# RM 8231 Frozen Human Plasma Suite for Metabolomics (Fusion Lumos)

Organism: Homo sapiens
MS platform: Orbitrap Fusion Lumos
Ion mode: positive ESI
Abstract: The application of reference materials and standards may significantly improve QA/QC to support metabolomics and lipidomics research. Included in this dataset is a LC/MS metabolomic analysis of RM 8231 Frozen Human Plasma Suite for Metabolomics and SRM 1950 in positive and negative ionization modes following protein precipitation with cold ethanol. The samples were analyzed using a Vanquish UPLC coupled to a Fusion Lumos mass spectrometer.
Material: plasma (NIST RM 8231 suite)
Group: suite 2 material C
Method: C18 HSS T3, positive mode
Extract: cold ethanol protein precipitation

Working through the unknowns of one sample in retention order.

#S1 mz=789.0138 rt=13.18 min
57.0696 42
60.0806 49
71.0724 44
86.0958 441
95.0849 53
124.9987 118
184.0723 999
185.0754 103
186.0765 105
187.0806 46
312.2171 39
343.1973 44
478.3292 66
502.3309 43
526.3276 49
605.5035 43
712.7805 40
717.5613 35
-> By mass alone: 95.0849 C7H11+, 86.0958 C5H12N+. No confident formula. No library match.

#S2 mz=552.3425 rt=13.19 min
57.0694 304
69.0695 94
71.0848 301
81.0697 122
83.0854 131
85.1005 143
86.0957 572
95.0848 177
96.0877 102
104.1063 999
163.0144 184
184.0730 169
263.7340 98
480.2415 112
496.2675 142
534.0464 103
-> Tentatively the lipid LPC 22:5 (C30H52NO7P, [M+H-H2O]+). This ion alone may not settle the call.
Peaks: 57.0694 C4H9+; 69.0695 C5H9+; 71.0848 C5H11+; 81.0697 C6H9+; 83.0854 C6H11+; 85.1005 C6H13+; 86.0957 C5H12N+; 95.0848 C7H11+; 104.1063 C5H14NO+; 163.0144 C5H8O4P+; 184.0730 C5H15NO4P+

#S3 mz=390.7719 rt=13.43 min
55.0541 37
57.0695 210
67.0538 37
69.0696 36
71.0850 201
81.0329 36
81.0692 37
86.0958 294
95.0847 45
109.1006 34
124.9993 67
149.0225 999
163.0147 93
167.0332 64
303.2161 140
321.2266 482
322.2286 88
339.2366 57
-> By mass alone: 86.0958 C5H12N+, 71.0850 C5H11+, 57.0695 C4H9+. No confident formula. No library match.

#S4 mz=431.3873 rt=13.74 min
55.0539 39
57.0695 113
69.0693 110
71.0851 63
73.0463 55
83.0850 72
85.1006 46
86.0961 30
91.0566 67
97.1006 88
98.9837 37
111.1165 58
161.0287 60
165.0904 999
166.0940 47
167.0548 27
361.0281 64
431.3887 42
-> [M+H]+ of C29H50O2; a weak lead is alpha-Tocopherol, Cc1c(C)c2c(c(C)c1O)CCC(C)(CCCC(C)CCCC(C)CCCC(C)C)O2 or something close to it. Likely class: Prenol lipids.
Peaks: 57.0695 C4H9+; 69.0693 C5H9+; 71.0851 C5H11+; 83.0850 C6H11+; 85.1006 C6H13+; 97.1006 C7H13+; 111.1165 C8H15+; 165.0904 C10H13O2+; 431.3887 C29H51O2+ precursor
Structure candidates for C29H50O2 [M+H]+, most likely first: alpha-Tocopherol, Cc1c(C)c2c(c(C)c1O)CCC(C)(CCCC(C)CCCC(C)CCCC(C)C)O2: 15%; CCc1c(O)cc(C)c2c1CCC(C)(CCCC(C)CCCC(C)CCCC(C)C)O2: 12%; COc1cc2c(c(C)c1C)OC(C)(CCCC(C)CCCC(C)CCCC(C)C)CC2: 8%; Cc1c(C)c2c(c(C)c1O)CCC(C)(CCCC(C)CC(C)CCCCCC(C)C)O2: 8%; Cc1c(C)c2c(c(C)c1O)CC(CCCC(C)CCCC(C)CCCC(C)C)C(C)O2: 7%; none of these: 50%

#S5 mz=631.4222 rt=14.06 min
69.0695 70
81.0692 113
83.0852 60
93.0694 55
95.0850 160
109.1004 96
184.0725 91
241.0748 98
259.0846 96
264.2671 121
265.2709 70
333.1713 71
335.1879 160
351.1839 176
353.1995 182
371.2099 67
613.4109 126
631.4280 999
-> Mass differences fit H2O to 613.4109. By mass alone: 109.1004 C8H13+, 95.0850 C7H11+, 93.0694 C7H9+, 83.0852 C6H11+, 81.0692 C6H9+, 69.0695 C5H9+. No confident formula. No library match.

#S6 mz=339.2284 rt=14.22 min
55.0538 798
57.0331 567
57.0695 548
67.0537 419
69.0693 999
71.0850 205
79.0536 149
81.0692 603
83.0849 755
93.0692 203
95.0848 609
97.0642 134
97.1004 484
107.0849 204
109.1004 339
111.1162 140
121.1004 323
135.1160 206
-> Tentatively the lipid FA 20:5 methyl ester (C21H32O2, [M+Na]+). This ion alone may not settle the call.
Peaks: 55.0538 C4H7+; 57.0331 C3H5O+; 57.0695 C4H9+; 67.0537 C5H7+; 69.0693 C5H9+; 71.0850 C5H11+; 79.0536 C6H7+; 81.0692 C6H9+; 83.0849 C6H11+; 93.0692 C7H9+; 95.0848 C7H11+; 97.0642 C6H9O+; 97.1004 C7H13+; 107.0849 C8H11+; 109.1004 C8H13+; 111.1162 C8H15+; 121.1004 C9H13+; 135.1160 C10H15+

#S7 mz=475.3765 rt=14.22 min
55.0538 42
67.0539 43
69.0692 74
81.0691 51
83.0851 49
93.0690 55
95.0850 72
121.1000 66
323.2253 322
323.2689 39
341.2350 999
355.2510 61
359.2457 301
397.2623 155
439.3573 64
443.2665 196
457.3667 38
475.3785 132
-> Best ion formula, uncertain: C30H51O4+. Some main peaks are unassigned, so the spectrum may be mixed.

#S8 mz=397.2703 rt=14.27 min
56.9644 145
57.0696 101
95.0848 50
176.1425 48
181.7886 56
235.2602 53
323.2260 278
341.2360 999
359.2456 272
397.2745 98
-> Best ion formula, uncertain: C21H42KO4+. This ion alone may not settle the call. Some main peaks are unassigned, so the spectrum may be mixed.

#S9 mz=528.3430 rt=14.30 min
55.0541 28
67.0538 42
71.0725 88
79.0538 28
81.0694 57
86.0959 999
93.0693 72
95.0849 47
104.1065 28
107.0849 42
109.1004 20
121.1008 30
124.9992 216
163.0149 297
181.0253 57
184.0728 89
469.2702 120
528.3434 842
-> Best ion formula, uncertain: C28H51NO6P+. Likely class: Glycerophospholipids.
Peaks: 67.0538 C5H7+; 81.0694 C6H9+; 86.0959 C5H12N+; 93.0693 C7H9+; 95.0849 C7H11+; 107.0849 C8H11+; 124.9992 C2H6O4P+; 163.0149 C5H8O4P+; 181.0253 C5H10O5P+; 184.0728 C5H15NO4P+; 528.3434 C28H51NO6P+ precursor

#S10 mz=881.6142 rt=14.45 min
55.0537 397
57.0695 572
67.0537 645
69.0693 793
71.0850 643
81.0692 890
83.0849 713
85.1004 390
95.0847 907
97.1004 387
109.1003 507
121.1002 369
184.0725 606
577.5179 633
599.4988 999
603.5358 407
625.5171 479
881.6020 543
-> By mass alone: 121.1002 C9H13+, 109.1003 C8H13+, 97.1004 C7H13+, 95.0847 C7H11+, 85.1004 C6H13+, 83.0849 C6H11+, 81.0692 C6H9+, 71.0850 C5H11+, 69.0693 C5H9+, 67.0537 C5H7+, 57.0695 C4H9+, 55.0537 C4H7+. No confident formula. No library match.

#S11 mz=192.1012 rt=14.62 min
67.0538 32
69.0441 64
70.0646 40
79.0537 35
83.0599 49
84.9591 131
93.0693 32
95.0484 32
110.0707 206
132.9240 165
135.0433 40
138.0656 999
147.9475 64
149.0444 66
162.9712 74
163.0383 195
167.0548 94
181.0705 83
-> Best ion formula, uncertain: C11H14NO2+. The call may need more than this one scan.

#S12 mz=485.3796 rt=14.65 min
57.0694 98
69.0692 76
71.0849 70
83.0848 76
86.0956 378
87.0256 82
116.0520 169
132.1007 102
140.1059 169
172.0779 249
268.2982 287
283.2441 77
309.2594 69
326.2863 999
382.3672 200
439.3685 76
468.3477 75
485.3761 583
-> By mass alone: 140.1059 C8H14NO+, 132.1007 C6H14NO2+, 86.0956 C5H12N+, 83.0848 C6H11+, 71.0849 C5H11+, 69.0692 C5H9+, 57.0694 C4H9+. No confident formula. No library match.

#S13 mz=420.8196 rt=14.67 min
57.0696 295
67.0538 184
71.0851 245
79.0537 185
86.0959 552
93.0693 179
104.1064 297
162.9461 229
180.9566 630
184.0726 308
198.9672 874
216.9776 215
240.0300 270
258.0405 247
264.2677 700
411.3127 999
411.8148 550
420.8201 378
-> By mass alone: 104.1064 C5H14NO+, 93.0693 C7H9+, 86.0959 C5H12N+, 79.0537 C6H7+, 71.0851 C5H11+, 67.0538 C5H7+, 57.0696 C4H9+. No confident formula. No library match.

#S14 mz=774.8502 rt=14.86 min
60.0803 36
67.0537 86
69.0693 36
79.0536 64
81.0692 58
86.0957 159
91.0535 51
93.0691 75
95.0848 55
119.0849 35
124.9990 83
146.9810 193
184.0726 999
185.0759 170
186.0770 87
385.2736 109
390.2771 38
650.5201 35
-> By mass alone: 95.0848 C7H11+, 93.0691 C7H9+, 91.0535 C7H7+, 86.0957 C5H12N+, 81.0692 C6H9+, 79.0536 C6H7+, 67.0537 C5H7+. No confident formula. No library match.

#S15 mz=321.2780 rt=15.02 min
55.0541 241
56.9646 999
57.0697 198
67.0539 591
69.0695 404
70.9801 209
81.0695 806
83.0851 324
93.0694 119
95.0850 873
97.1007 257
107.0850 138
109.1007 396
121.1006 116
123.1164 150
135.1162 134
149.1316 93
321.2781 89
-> Ion formula C21H37O2+; adduct and structure open. Likely class: Fatty Acyls.
Peaks: 55.0541 C4H7+; 57.0697 C4H9+; 67.0539 C5H7+; 69.0695 C5H9+; 81.0695 C6H9+; 83.0851 C6H11+; 93.0694 C7H9+; 95.0850 C7H11+; 97.1007 C7H13+; 107.0850 C8H11+; 109.1007 C8H13+; 121.1006 C9H13+; 123.1164 C9H15+; 135.1162 C10H15+; 149.1316 C11H17+; 321.2781 C21H37O2+ precursor

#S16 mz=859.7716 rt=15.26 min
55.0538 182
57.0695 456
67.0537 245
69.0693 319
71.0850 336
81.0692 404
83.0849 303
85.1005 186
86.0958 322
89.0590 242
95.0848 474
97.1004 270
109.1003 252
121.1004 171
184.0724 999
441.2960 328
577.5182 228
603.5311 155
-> By mass alone: 121.1004 C9H13+, 109.1003 C8H13+, 97.1004 C7H13+, 95.0848 C7H11+, 89.0590 C4H9O2+, 86.0958 C5H12N+, 85.1005 C6H13+, 83.0849 C6H11+, 81.0692 C6H9+, 71.0850 C5H11+, 69.0693 C5H9+, 67.0537 C5H7+, 57.0695 C4H9+, 55.0538 C4H7+. No confident formula. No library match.

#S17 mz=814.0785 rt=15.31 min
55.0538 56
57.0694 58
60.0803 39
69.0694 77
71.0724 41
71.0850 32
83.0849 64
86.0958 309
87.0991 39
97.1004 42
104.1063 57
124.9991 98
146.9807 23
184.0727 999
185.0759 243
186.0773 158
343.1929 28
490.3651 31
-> By mass alone: 104.1063 C5H14NO+, 86.0958 C5H12N+, 83.0849 C6H11+, 69.0694 C5H9+, 57.0694 C4H9+, 55.0538 C4H7+. No confident formula. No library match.

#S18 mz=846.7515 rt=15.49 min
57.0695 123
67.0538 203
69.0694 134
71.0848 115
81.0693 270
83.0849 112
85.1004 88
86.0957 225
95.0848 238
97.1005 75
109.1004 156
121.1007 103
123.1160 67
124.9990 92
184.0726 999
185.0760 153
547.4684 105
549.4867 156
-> By mass alone: 123.1160 C9H15+, 121.1007 C9H13+, 109.1004 C8H13+, 97.1005 C7H13+, 95.0848 C7H11+, 86.0957 C5H12N+, 85.1004 C6H13+, 83.0849 C6H11+, 81.0693 C6H9+, 71.0848 C5H11+, 69.0694 C5H9+, 67.0538 C5H7+, 57.0695 C4H9+. No confident formula. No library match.

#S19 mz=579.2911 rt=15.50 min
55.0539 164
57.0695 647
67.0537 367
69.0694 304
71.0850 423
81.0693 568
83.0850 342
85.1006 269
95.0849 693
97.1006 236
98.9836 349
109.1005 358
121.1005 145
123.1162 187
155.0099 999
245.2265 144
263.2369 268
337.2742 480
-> Best ion formula, uncertain: C27H48O11P+. This ion alone may not settle the call.
Peaks: 55.0539 C4H7+; 57.0695 C4H9+; 67.0537 C5H7+; 69.0694 C5H9+; 71.0850 C5H11+; 81.0693 C6H9+; 83.0850 C6H11+; 85.1006 C6H13+; 95.0849 C7H11+; 97.1006 C7H13+; 98.9836 H4O4P+; 109.1005 C8H13+; 121.1005 C9H13+; 123.1162 C9H15+; 155.0099 C3H8O5P+

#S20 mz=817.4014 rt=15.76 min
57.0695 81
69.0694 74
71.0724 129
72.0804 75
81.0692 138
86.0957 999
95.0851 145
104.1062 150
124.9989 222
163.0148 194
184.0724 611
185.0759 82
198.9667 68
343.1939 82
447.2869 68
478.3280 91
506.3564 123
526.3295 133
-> By mass alone: 104.1062 C5H14NO+, 95.0851 C7H11+, 86.0957 C5H12N+, 81.0692 C6H9+, 72.0804 C4H10N+, 69.0694 C5H9+, 57.0695 C4H9+. No confident formula. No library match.

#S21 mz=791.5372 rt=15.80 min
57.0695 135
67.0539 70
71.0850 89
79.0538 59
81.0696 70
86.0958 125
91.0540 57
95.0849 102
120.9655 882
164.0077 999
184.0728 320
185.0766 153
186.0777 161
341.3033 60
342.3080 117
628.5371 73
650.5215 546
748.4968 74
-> Best ion formula, uncertain: C43H78NNaO8P+. The selected precursor is its M+1 isotope peak.

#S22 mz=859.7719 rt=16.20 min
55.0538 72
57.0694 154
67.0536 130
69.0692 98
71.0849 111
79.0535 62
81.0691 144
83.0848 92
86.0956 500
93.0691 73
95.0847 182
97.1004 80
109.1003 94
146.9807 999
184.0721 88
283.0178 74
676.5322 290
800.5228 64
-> By mass alone: 109.1003 C8H13+, 97.1004 C7H13+, 95.0847 C7H11+, 93.0691 C7H9+, 86.0956 C5H12N+, 83.0848 C6H11+, 81.0691 C6H9+, 79.0535 C6H7+, 71.0849 C5H11+, 69.0692 C5H9+, 67.0536 C5H7+, 57.0694 C4H9+, 55.0538 C4H7+. No confident formula. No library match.

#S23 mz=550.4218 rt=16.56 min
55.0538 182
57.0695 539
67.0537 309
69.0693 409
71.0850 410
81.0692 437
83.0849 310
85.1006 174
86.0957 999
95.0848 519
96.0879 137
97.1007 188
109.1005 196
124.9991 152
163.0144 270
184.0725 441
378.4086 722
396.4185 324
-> By mass alone: 109.1005 C8H13+, 97.1007 C7H13+, 95.0848 C7H11+, 86.0957 C5H12N+, 85.1006 C6H13+, 83.0849 C6H11+, 81.0692 C6H9+, 71.0850 C5H11+, 69.0693 C5H9+, 67.0537 C5H7+, 57.0695 C4H9+, 55.0538 C4H7+. No confident formula. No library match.

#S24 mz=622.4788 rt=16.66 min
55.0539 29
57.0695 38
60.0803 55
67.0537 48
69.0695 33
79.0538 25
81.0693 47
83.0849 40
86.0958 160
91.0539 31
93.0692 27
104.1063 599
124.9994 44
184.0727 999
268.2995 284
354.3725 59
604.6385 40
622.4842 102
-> Ion formula C33H69NO7P+; adduct and structure open. Likely class: Glycerophospholipids.
Peaks: 60.0803 C3H10N+; 67.0537 C5H7+; 81.0693 C6H9+; 83.0849 C6H11+; 86.0958 C5H12N+; 104.1063 C5H14NO+; 124.9994 C2H6O4P+; 184.0727 C5H15NO4P+

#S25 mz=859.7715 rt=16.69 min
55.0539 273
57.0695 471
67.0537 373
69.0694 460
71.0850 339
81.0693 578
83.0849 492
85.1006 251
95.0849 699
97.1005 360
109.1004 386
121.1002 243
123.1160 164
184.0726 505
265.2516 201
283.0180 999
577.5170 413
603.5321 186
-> By mass alone: 123.1160 C9H15+, 121.1002 C9H13+, 109.1004 C8H13+, 97.1005 C7H13+, 95.0849 C7H11+, 85.1006 C6H13+, 83.0849 C6H11+, 81.0693 C6H9+, 71.0850 C5H11+, 69.0694 C5H9+, 67.0537 C5H7+, 57.0695 C4H9+, 55.0539 C4H7+. No confident formula. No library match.
